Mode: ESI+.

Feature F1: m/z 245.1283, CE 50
++++ (>50%): m/z 86.0963 [C5H12N+]
++ (5-20%): m/z 69.0698 [C5H9+], 125.0707 [C6H9N2O+], 181.0971 [C9H13N2O2+ (loss of C5H4)]
Which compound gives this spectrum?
[M+H]+ of C14H16N2O2; a weak lead is cyclo(L-Phe-D-Pro), O=C1NC(Cc2ccccc2)C(=O)N2CCCC12 or something close to it. Confidence 0.64. The spectrum may be mixed. Elutes at 1.4 min.
Candidates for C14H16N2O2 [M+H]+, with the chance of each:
- 0.44 cyclo(L-Phe-D-Pro), O=C1NC(Cc2ccccc2)C(=O)N2CCCC12
- 0.56 not listed

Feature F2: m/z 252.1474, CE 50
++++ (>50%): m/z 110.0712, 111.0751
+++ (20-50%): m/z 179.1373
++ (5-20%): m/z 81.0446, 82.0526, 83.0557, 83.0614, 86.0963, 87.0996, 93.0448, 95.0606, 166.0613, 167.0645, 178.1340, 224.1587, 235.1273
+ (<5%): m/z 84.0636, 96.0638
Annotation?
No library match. No confident formula. By mass alone: 110.0712 C5H8N3+, 95.0606 C5H7N2+, 93.0448 C5H5N2+, 86.0963 C5H12N+, 81.0446 C4H5N2+. Possible markers: 110.0712 (histidine immonium), 86.0963 (leucine or isoleucine immonium). The spectrum may be mixed. Elutes at 1.4 min.

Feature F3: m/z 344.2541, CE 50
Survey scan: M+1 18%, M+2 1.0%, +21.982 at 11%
++++ (>50%): m/z 86.0964 [C5H12N+]
++ (5-20%): m/z 69.0698 [C5H9+], 72.0807 [C4H10N+], 199.1807 [C11H23N2O+]
+ (<5%): m/z 70.0650, 185.1649
Annotation?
[M+H]+ of C17H33N3O4; a weak lead is Leu-Ile-Val, CCC(C)C(NC(=O)C(N)CC(C)C)C(=O)NC(C(=O)O)C(C)C or something close to it. Confidence 0.52. Elutes at 1.4 min.
Candidates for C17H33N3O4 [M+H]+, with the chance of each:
- 0.18 Ile-Ile-Val, CCC(C)C(N)C(=O)NC(C(=O)NC(C(=O)O)C(C)C)C(C)CC
- 0.07 Leu-Ile-Val, CCC(C)C(NC(=O)C(N)CC(C)C)C(=O)NC(C(=O)O)C(C)C
- 0.07 Ile-Leu-Val, CCC(C)C(N)C(=O)NC(CC(C)C)C(=O)NC(C(=O)O)C(C)C
- 0.05 Leu-Leu-Val, CC(C)CC(N)C(=O)NC(CC(C)C)C(=O)NC(C(=O)O)C(C)C
- 0.63 not listed

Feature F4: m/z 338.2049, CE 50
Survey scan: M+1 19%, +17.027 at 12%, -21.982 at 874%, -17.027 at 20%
++++ (>50%): m/z 239.1362 [C10H20N2NaO3+ (loss of C5H9NO)], 338.2051 [C15H29N3NaO4+ (precursor)]
+++ (20-50%): m/z 55.0101, 69.0698 [C5H9+], 72.0806 [C4H10N+], 140.0682 [C5H11NNaO2+], 196.2041, 282.8044
++ (5-20%): m/z 173.8477, 215.0511, 250.1529 [C11H21N3NaO2+ (loss of C4H8O2)]
What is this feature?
Best ion formula, uncertain: C15H29N3NaO4+. Confidence 0.83. Elutes at 1.4 min.
Candidates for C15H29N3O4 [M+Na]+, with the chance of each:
- 0.08 Ile-Ala-Ile, CCC(C)C(N)C(=O)NC(C)C(=O)NC(C(=O)O)C(C)CC
- 0.07 CC(C)C(N)C(=O)NC(C(=O)NC(C(=O)O)C(C)C)C(C)C
- 0.06 Ala-Ile-Ile, CCC(C)C(NC(=O)C(NC(=O)C(C)N)C(C)CC)C(=O)O
- 0.04 Ala-Leu-Ile, CCC(C)C(NC(=O)C(CC(C)C)NC(=O)C(C)N)C(=O)O
- 0.75 not listed

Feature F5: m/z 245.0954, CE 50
++++ (>50%): m/z 86.0963 [C5H12N+]
++ (5-20%): m/z 69.0698 [C5H9+], 125.0707 [C6H9N2O+], 181.0969 [C9H13N2O2+ (loss of CH4OS)]
What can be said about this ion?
C10H17N2O3S+; most likely C10H16N2O3S as [M+H]+. No structure assigned. Confidence 0.76. The spectrum may be mixed. Elutes at 1.4 min.
Candidates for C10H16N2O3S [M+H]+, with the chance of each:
- 0.15 Cyclo(L-Pro-OMet), C[S+]([O-])CCC1NC(=O)C2CCCN2C1=O
- 0.85 not listed

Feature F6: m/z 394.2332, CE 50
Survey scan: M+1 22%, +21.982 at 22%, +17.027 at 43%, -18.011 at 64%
++++ (>50%): m/z 72.0807 [C4H10N+], 136.0757 [C8H10NO+]
+++ (20-50%): m/z 86.0963 [C5H12N+], 91.0542 [C7H7+], 150.0908 [C9H12NO+], 167.1179 [C9H15N2O+], 235.1803 [C14H23N2O+]
++ (5-20%): m/z 65.9263, 97.9424, 119.0490 [C8H7O+], 179.1195, 235.1459, 279.3256
What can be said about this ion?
[M+H]+ of C20H31N3O5; a weak lead is Tyr-Val-Leu, CC(C)CC(NC(=O)C(NC(=O)C(N)Cc1ccc(O)cc1)C(C)C)C(=O)O or something close to it. Confidence 0.52. Elutes at 1.4 min.
Candidates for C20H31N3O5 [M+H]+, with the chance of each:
- 0.25 Tyr-Val-Leu, CC(C)CC(NC(=O)C(NC(=O)C(N)Cc1ccc(O)cc1)C(C)C)C(=O)O
- 0.07 Tyr-Val-Ile, CCC(C)C(NC(=O)C(NC(=O)C(N)Cc1ccc(O)cc1)C(C)C)C(=O)O
- 0.68 not listed

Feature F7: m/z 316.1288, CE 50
++++ (>50%): m/z 72.0807 [C4H10N+]
++ (5-20%): m/z 55.0541 [C4H7+], 86.0964 [C5H12N+], 171.1493
+ (<5%): m/z 146.0599 [C9H8NO+]
Best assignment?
Best ion formula, uncertain: C16H18N3O4+. Confidence 0.75. The spectrum may be mixed. Elutes at 1.4 min.
Candidates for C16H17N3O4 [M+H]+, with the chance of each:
- 0.18 Asperochramide D, O=C1NC(CC2(O)C(=O)Nc3ccccc32)C(=O)N2CCCC12
- 0.82 not listed

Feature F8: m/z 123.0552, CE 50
++++ (>50%): m/z 123.0552 [C6H7N2O+ (precursor)]
+++ (20-50%): m/z 80.0494 [C5H6N+ (loss of HNCO)]
++ (5-20%): m/z 57.0528, 96.0445 [C5H6NO+ (loss of HCN)], 105.0741
+ (<5%): m/z 57.0874, 58.0366
Identity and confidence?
C6H7N2O+; most likely C6H6N2O as [M+H]+. No structure assigned. This scan alone may not settle the call. Confidence 0.81. The spectrum may be mixed. Elutes at 1.4 min.
Candidates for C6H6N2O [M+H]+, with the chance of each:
- 0.39 Nicotinamide, NC(=O)c1cccnc1
- 0.08 Isonicotinamide, NC(=O)c1ccncc1
- 0.08 4H-pyrrolo[1,2-e][1,2,5]oxadiazine, C1=NOc2cccn2C1
- 0.45 not listed

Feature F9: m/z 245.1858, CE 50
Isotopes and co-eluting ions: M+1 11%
++++ (>50%): m/z 86.0963 [C5H12N+]
++ (5-20%): m/z 69.0698 [C5H9+], 125.0709 [C6H9N2O+], 181.0971
Which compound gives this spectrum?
[M+H]+ of C12H24N2O3; a weak lead is H-Leu-Ile-OH, CCC(C)C(NC(=O)C(N)CC(C)C)C(=O)O or something close to it. Class: Carboxylic acids and derivatives. Confidence 0.57. Elutes at 1.4 min.

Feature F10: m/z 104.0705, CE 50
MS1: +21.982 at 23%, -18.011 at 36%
++++ (>50%): m/z 56.0494 [C3H6N+ (loss of CH4O2)], 61.0105
++ (5-20%): m/z 57.0335 [C3H5O+ (loss of CH5NO)], 87.0443 [C4H7O2+ (loss of NH3)], 104.0706 [C4H10NO2+ (precursor)]
Identity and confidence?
C4H10NO2+; most likely C4H9NO2 as [M+H]+. No structure assigned. Confidence 0.86. Elutes at 1.4 min.
Candidates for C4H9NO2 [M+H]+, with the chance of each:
- 0.11 (3-aminooxetan-3-yl)methanol, NC1(CO)COC1
- 0.89 not listed

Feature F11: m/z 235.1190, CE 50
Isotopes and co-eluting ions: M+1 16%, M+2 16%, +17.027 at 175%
++++ (>50%): m/z 110.0712 [C5H8N3+ histidine immonium], 235.1194 [C11H15N4O2+ (precursor)]
+++ (20-50%): m/z 70.0650 [C4H8N+ pyrrolinium (proline/pyrrolidine immonium)]
++ (5-20%): m/z 82.0524, 120.0804 [C8H10N+], 145.9264, 162.1035, 167.9006
Identity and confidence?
Likely Cyclo(his-pro), O=C1C(Cc2cnc[nH]2)N=C(O)C2CCCN12 (C11H14N4O2, [M+H]+). Class: Carboxylic acids and derivatives. Confidence 0.84. Elutes at 1.4 min.
Candidates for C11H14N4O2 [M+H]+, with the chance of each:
- 0.84 Cyclo(his-pro), O=C1C(Cc2cnc[nH]2)N=C(O)C2CCCN12
- 0.16 not listed

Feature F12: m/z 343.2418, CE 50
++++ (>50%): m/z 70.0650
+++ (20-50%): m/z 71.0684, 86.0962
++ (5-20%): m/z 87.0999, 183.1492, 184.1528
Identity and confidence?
[M+H]+ of C17H31N3O4; probably diprotin A, CCC(C)C(N)C(=O)N1CCCC1C(=O)NC(C(=O)O)C(C)CC or a near isomer. The selected precursor is its M+1 isotope peak. Confidence 0.80. Elutes at 1.4 min.

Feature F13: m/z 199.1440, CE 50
++++ (>50%): m/z 70.0651 [C4H8N+], 72.0807 [C4H10N+], 86.0963 [C5H12N+]
+++ (20-50%): m/z 121.0757 [C7H9N2+ (loss of C3H10O2)], 125.0708 [C6H9N2O+ (loss of C4H10O)], 135.0919 [C8H11N2+ (loss of C2H8O2)], 163.0866
++ (5-20%): m/z 55.0542 [C4H7+], 56.0495 [C3H6N+], 66.0340 [C4H4N+], 69.0698 [C5H9+], 97.0761 [C5H9N2+], 109.0760 [C6H9N2+ (loss of C4H10O2)], 133.0762 [C8H9N2+ (loss of C2H10O2)], 153.1027 [C8H13N2O+ (loss of C2H6O)], 153.1385 [C9H17N2+ (loss of CH2O2)], 181.0964
+ (<5%): m/z 61.0283 [C2H5O2+], 74.0602 [C3H8NO+], 84.0445, 137.9666
Best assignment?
C10H19N2O2+; most likely C10H18N2O2 as [M+H]+. No structure assigned. Confidence 0.82. The spectrum may be mixed. Elutes at 1.4 min.

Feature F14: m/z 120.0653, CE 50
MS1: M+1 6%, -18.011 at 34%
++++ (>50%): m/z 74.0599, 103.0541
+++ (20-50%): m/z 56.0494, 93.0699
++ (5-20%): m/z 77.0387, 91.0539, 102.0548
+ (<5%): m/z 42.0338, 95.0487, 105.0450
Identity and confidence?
Composition C4H10NO3+; not identified further. Elutes at 1.4 min.

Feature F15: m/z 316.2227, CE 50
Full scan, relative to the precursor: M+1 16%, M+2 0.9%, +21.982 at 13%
++++ (>50%): m/z 72.0807 [C4H10N+]
++ (5-20%): m/z 55.0542 [C4H7+], 86.0964 [C5H12N+], 171.1491 [C9H19N2O+]
+ (<5%): m/z 146.0603 [C9H8NO+]
What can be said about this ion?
[M+H]+ of C15H29N3O4; probably CC(C)C(N)C(=O)NC(C(=O)NC(C(=O)O)C(C)C)C(C)C or a near isomer. Confidence 0.77. Elutes at 1.4 min.
Candidates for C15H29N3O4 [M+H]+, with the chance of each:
- 0.77 CC(C)C(N)C(=O)NC(C(=O)NC(C(=O)O)C(C)C)C(C)C
- 0.23 not listed

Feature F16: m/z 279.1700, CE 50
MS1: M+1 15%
++++ (>50%): m/z 120.0807 [C8H10N+]
+++ (20-50%): m/z 86.0964 [C5H12N+]
++ (5-20%): m/z 103.0543 [C8H7+]
Best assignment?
[M+H]+ of C15H22N2O3; a weak lead is H-Phe-Leu-OH, CC(C)CC(NC(=O)C(N)Cc1ccccc1)C(=O)O or something close to it. Confidence 0.55. Elutes at 1.4 min.

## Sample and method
Sample origin: Escherichia coli
MS platform: Thermo Orbitrap Exploris 240
Material: culture supernatant
Time: 0 h
Dose: 4x MIC
Strain: clinical isolate
Dataset: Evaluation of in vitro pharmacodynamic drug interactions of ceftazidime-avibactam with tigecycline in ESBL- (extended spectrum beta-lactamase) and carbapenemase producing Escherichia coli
